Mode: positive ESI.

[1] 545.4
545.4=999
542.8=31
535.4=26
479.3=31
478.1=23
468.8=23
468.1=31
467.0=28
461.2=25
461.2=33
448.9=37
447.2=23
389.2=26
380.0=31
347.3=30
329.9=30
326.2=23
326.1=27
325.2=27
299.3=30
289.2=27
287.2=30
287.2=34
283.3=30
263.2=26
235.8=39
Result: Ion formula probably C28H58NaO8+. This ion alone may not settle the call. Observed at 452 s.

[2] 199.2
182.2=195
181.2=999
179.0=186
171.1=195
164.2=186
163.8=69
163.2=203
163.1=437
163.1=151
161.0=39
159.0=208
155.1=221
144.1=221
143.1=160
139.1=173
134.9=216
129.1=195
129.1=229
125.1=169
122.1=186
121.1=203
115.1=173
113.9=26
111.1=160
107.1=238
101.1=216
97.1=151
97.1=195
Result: Tentatively gamma-Dodecalactone, CCCCCCCCC1CCC(=O)O1 or a related isomer (C12H22O2, [M+H]+). Observed at 358 s.

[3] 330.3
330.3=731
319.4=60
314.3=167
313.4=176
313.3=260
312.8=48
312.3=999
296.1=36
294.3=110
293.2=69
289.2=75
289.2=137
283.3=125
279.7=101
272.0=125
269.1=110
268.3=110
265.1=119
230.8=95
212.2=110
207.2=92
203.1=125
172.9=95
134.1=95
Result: Ion formula probably C20H44NO2+. Observed at 377 s.

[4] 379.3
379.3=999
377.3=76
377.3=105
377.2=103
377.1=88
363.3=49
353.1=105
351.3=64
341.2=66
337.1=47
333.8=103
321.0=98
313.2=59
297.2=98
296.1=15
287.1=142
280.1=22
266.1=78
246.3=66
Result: Ion formula probably C19H36N2NaO4+. This ion alone may not settle the call. Observed at 345 s.

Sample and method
Organism: Homo sapiens
MS platform: maXis
Preparation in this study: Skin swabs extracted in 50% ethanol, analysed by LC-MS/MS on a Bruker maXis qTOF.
Study design: Skin swab samples were collected from 17 facial spots of one volunteer every day for 10 days to map the skin surface chemistry over time. Beauty products used by the subject were also analysed to relate skin molecules to product exposure.
Time: day 7
Material: facial skin swab
Project: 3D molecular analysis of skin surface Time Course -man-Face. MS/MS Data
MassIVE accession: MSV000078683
